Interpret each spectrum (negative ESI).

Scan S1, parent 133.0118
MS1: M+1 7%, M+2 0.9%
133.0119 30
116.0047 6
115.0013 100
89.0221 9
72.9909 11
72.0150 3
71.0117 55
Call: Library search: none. Formula: undetermined. Mass differences fit H2O to 115.0013, C2H4O2 to 72.9909. Eluted at 11.0 min. CE 35.

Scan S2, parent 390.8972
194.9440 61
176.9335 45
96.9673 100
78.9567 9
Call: Reads as inorganic or metal-containing ion. (p = 0.80). Eluted at 11.2 min. CE 35.

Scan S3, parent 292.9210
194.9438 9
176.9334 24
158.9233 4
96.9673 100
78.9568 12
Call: Reads as inorganic or metal-containing ion. (p = 0.80). Eluted at 11.2 min. CE 35.

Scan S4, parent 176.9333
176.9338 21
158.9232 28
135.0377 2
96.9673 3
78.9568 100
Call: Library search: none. Formula: undetermined. Mass differences fit H2O to 158.9232, H3PO4 to 78.9568. Eluted at 11.5 min. CE 35.

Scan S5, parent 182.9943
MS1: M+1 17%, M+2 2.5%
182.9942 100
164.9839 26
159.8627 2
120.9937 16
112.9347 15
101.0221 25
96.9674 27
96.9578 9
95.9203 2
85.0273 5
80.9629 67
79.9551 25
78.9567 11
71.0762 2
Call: Reads as inorganic or metal-containing ion. (p = 0.65). Eluted at 11.5 min. CE 35.

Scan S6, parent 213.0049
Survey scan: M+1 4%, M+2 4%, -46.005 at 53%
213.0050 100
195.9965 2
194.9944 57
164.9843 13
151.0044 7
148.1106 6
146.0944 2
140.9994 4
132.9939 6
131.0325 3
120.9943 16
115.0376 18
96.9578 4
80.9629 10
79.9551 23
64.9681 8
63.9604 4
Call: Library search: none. Formula: undetermined. Mass differences fit H2O to 194.9944, C5H8O4 to 80.9629. Eluted at 11.7 min. CE 35.

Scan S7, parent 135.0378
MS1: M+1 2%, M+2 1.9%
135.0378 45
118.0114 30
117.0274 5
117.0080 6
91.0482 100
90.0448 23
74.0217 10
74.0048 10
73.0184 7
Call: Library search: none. Formula: undetermined. Mass differences fit NH3 to 118.0114, CO2 to 91.0482. Eluted at 11.7 min. CE 35.

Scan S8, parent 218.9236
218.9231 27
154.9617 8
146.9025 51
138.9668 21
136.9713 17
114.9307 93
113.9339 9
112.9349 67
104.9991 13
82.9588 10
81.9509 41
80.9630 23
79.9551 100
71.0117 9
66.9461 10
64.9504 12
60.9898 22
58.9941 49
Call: Reads as inorganic or metal-containing ion. (p = 0.65). Eluted at 12.1 min. CE 35.

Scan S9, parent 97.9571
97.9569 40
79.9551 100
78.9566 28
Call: Reads as inorganic or metal-containing ion. (p = 0.80). Eluted at 12.5 min. CE 35.

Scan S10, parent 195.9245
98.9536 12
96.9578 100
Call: Reads as inorganic or metal-containing ion. (p = 0.80). Eluted at 12.6 min. CE 35.

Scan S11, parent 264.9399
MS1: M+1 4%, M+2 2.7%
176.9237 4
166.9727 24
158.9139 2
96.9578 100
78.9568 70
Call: Reads as inorganic or metal-containing ion. (p = 0.80). Eluted at 12.8 min. CE 35.

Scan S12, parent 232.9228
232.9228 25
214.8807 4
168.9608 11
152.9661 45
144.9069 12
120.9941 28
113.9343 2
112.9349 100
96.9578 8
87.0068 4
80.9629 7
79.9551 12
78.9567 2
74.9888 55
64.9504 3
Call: Reads as inorganic or metal-containing ion. (p = 0.80). Eluted at 13.1 min. CE 35.

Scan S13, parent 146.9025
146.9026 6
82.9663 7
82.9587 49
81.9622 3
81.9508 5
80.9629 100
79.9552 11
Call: Reads as inorganic or metal-containing ion. (p = 0.65). Eluted at 15.2 min. CE 35.

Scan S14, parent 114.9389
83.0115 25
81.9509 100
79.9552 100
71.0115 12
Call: Reads as inorganic or metal-containing ion. (p = 0.65) The spectrum may be mixed. Eluted at 15.3 min. CE 35.

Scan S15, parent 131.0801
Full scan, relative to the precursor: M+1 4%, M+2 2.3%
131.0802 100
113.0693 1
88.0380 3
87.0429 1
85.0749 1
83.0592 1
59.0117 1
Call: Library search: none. Formula: undetermined. Mass differences fit H2O to 113.0693, CH2O2 to 85.0749. Eluted at 15.7 min. CE 35.

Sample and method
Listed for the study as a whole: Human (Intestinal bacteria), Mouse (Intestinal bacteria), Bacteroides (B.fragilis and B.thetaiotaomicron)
Acquired on: Thermo Q-Exactive HF
This injection: method: HILIC-HRMS; material: microbial cells; time: 24 h; treatment: 13C-labelled inulin tracer
Study: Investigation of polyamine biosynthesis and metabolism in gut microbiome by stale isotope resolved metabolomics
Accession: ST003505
